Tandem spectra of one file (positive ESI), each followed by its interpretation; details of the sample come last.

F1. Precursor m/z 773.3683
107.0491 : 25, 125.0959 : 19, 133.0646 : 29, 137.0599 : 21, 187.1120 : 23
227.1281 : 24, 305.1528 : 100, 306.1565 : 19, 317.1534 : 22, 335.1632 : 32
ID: Formula: undetermined. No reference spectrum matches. Eluted at 3.7 min.

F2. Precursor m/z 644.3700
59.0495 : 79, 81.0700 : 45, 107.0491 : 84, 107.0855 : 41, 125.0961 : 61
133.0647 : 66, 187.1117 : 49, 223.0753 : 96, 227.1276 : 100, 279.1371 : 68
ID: Fragments with one fitting formula: 107.0855 C8H11+, 81.0700 C6H9+, 59.0495 C3H7O+. Formula: undetermined. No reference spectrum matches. Eluted at 3.7 min.

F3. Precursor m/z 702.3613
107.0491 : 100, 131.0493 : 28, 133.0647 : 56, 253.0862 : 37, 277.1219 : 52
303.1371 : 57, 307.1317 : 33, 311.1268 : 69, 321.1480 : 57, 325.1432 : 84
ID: Formula: undetermined. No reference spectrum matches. Eluted at 3.7 min.

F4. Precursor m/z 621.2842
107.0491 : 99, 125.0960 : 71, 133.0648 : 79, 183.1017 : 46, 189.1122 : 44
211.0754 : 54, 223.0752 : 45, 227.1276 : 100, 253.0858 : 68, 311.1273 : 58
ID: Tentative formulas, best first: C39H41O7+, score 0.14. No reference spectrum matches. Eluted at 3.8 min.

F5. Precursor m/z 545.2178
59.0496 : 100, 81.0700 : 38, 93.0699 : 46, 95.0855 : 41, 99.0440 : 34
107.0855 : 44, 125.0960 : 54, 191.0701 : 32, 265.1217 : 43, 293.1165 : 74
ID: Fragments with one fitting formula: 107.0855 C8H11+, 95.0855 C7H11+, 93.0699 C7H9+, 81.0700 C6H9+, 59.0496 C3H7O+. Tentative formulas, best first: C32H33O8+, score 0.14; C25H37O13+, score 0.09. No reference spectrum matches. Eluted at 3.8 min.

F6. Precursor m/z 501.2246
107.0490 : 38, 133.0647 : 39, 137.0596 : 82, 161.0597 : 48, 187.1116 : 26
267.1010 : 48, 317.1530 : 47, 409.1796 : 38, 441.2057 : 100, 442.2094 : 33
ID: C31H33O6+; most likely C31H32O6 as [M+H]+. No structure assigned. Eluted at 4.0 min.
Possible structures for C31H32O6 [M+H]+ (probability): COc1cc(C2Oc3c(ccc4c3C3(CCCC3)Cc3cccc(OC)c3-4)C2COC(C)=O)ccc1O (in silico) 12%; something else 88%
Assigned peaks: 441.2057 C29H29O4+ (C2H4O2 lost); 409.1796 C28H25O3+ (C3H8O3 lost); 317.1530 C22H21O2+; 267.1010 C17H15O3+; 187.1116 C13H15O+; 161.0597 C10H9O2+; 137.0596 C8H9O2+; 133.0647 C9H9O+; 107.0490 C7H7O+

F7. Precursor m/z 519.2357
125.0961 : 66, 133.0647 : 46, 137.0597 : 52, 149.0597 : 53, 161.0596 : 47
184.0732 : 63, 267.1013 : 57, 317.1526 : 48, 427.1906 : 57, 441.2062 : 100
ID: Formula: undetermined. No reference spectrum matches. Eluted at 4.0 min.

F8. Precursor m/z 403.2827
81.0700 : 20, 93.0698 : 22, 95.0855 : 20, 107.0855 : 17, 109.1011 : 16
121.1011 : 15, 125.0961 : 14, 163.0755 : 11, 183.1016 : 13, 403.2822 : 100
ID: Ion formula probably C25H39O4+. Eluted at 4.0 min.
Assigned peaks: 403.2822 C25H39O4+ (precursor); 183.1016 C10H15O3+; 163.0755 C10H11O2+; 109.1011 C8H13+; 107.0855 C8H11+; 95.0855 C7H11+; 93.0698 C7H9+; 81.0700 C6H9+

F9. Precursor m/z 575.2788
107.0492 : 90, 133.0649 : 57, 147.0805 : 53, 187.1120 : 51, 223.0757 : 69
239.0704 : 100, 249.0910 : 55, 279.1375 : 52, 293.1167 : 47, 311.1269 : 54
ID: Tentative formulas, best first: C38H39O5+, score 0.13. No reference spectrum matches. Eluted at 4.2 min.

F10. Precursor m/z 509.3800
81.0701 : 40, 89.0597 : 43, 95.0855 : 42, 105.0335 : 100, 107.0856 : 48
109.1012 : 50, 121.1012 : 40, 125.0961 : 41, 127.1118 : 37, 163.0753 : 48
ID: Fragments with one fitting formula: 109.1012 C8H13+, 107.0856 C8H11+, 95.0855 C7H11+, 89.0597 C4H9O2+, 81.0701 C6H9+. Formula: undetermined. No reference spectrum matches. Eluted at 4.2 min.

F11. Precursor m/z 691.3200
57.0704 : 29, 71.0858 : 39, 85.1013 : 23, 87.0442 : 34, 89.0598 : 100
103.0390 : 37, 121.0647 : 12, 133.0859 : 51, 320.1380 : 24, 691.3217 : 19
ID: Fragments with one fitting formula: 103.0390 C4H7O3+, 89.0598 C4H9O2+, 87.0442 C4H7O2+, 85.1013 C6H13+, 71.0858 C5H11+, 57.0704 C4H9+. Tentative formulas, best first: C32H51O16+, score 0.18. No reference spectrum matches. Eluted at 4.4 min.

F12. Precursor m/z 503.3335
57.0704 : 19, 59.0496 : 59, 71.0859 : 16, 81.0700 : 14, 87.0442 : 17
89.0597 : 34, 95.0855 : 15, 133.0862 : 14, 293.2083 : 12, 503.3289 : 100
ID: Fragments with one fitting formula: 95.0855 C7H11+, 89.0597 C4H9O2+, 87.0442 C4H7O2+, 81.0700 C6H9+, 71.0859 C5H11+, 59.0496 C3H7O+, 57.0704 C4H9+. Tentative formulas, best first: C30H47O6+, score 0.16. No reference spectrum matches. Eluted at 4.8 min.

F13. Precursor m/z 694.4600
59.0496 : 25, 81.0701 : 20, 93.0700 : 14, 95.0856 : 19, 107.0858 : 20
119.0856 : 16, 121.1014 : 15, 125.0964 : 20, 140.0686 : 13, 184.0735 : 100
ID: Fragments with one fitting formula: 119.0856 C9H11+, 107.0858 C8H11+, 95.0856 C7H11+, 93.0700 C7H9+, 81.0701 C6H9+, 59.0496 C3H7O+. Formula: undetermined. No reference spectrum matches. Eluted at 4.8 min.

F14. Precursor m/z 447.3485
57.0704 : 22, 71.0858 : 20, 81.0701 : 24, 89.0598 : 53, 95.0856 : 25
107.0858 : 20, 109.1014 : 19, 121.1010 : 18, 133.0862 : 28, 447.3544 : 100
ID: Fragments with one fitting formula: 109.1014 C8H13+, 107.0858 C8H11+, 95.0856 C7H11+, 89.0598 C4H9O2+, 81.0701 C6H9+, 71.0858 C5H11+, 57.0704 C4H9+. Formula: undetermined. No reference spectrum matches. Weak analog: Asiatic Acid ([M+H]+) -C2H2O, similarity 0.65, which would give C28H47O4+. Eluted at 4.9 min.

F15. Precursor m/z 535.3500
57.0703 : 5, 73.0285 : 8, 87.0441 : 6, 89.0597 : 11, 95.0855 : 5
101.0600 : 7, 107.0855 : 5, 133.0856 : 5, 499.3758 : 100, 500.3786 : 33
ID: Neutral losses: HCl to 499.3758. Fragments with one fitting formula: 89.0597 C4H9O2+, 87.0441 C4H7O2+, 73.0285 C3H5O2+, 57.0703 C4H9+. Formula: undetermined. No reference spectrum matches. Eluted at 5.1 min.

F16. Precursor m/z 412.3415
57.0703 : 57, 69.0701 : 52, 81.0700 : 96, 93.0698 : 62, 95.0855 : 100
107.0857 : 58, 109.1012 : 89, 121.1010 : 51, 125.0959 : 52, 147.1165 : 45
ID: C24H46NO4+; most likely C24H42O4 as [M+NH4]+. No structure assigned. A better scan would help confirm this. Eluted at 5.1 min.
Assigned peaks: 147.1165 C11H15+; 109.1012 C8H13+; 107.0857 C8H11+; 95.0855 C7H11+; 93.0698 C7H9+; 81.0700 C6H9+; 69.0701 C5H9+; 57.0703 C4H9+

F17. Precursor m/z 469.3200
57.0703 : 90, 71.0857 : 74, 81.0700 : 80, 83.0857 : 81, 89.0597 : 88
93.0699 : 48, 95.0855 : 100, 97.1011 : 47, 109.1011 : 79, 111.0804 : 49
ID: Fragments with one fitting formula: 109.1011 C8H13+, 97.1011 C7H13+, 95.0855 C7H11+, 93.0699 C7H9+, 89.0597 C4H9O2+, 83.0857 C6H11+, 81.0700 C6H9+, 71.0857 C5H11+, 57.0703 C4H9+. Formula: undetermined. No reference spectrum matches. Eluted at 5.1 min.

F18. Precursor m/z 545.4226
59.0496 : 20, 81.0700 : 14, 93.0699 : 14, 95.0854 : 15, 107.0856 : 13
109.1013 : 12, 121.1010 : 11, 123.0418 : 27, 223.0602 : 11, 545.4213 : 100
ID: Fragments with one fitting formula: 109.1013 C8H13+, 107.0856 C8H11+, 95.0854 C7H11+, 93.0699 C7H9+, 81.0700 C6H9+, 59.0496 C3H7O+. Formula: undetermined. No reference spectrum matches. Eluted at 5.2 min.

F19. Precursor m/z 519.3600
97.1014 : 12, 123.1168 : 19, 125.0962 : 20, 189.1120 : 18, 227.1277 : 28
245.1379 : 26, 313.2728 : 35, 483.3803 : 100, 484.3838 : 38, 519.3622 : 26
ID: Fragments with one fitting formula: 123.1168 C9H15+, 97.1014 C7H13+. Formula: undetermined. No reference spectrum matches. Eluted at 5.2 min.

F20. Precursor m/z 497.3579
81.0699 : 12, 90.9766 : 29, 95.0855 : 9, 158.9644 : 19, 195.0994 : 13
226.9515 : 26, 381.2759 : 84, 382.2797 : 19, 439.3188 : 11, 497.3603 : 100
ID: C30H50NaO4+; most likely C30H50O4 as [M+Na]+. No structure assigned. Class: Prenol lipids. This ion alone may not settle the call. Eluted at 5.3 min.
Assigned peaks: 497.3603 C30H50NaO4+ (precursor); 381.2759 C24H38NaO2+; 195.0994 C9H16NaO3+; 95.0855 C7H11+; 81.0699 C6H9+

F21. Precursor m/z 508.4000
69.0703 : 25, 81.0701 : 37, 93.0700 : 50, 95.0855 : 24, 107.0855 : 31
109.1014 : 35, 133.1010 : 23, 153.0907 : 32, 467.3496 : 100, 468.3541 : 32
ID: C30H54NO5+; most likely C30H50O5 as [M+NH4]+. No structure assigned. A better scan would help confirm this. Eluted at 5.3 min.
Assigned peaks: 153.0907 C9H13O2+; 133.1010 C10H13+; 109.1014 C8H13+; 107.0855 C8H11+; 95.0855 C7H11+; 93.0700 C7H9+; 81.0701 C6H9+; 69.0703 C5H9+

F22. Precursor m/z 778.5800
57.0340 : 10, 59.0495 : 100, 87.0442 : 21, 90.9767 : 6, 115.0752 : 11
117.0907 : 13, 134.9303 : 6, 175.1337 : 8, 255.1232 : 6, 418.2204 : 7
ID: Fragments with one fitting formula: 87.0442 C4H7O2+, 59.0495 C3H7O+, 57.0340 C3H5O+. Formula: undetermined. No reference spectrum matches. Eluted at 7.2 min.

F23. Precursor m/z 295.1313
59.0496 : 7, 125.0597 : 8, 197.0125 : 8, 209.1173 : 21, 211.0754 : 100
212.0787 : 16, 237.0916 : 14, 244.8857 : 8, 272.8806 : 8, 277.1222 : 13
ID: Neutral losses: H2O to 277.1222. Tentative formulas, best first: C19H19O3+, score 0.79. Under C19H19O3+: main product ions: 277.1222 C19H17O2+, 237.0916 C16H13O2+, 211.0754 C14H11O2+, 125.0597 C7H9O2+, 59.0496 C3H7O+. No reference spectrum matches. Eluted at 8.1 min.

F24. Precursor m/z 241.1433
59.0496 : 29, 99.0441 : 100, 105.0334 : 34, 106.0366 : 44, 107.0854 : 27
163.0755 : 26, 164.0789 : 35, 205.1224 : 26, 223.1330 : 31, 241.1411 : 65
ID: Neutral losses: H2O to 223.1330, 2 H2O to 205.1224. Fragments with one fitting formula: 107.0854 C8H11+, 59.0496 C3H7O+. Formula: undetermined. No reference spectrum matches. Eluted at 8.2 min.

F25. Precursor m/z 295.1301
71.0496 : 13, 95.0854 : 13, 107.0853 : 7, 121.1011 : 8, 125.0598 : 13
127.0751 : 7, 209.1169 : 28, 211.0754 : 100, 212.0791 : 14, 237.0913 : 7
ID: Fragments with one fitting formula: 107.0853 C8H11+, 95.0854 C7H11+. Tentative formulas, best first: C14H19N2O5+, score 0.22; C17H20NaO3+, score 0.09. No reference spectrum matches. Eluted at 8.9 min.

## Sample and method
Species: Homo sapiens
MS platform: Q Exactive
Study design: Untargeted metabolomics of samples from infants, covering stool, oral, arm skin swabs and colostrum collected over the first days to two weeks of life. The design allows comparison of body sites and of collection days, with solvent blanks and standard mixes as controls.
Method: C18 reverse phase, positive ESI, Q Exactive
Time: day 8
Extract: ethanol-water (9:1)
Material: oral cavity swab
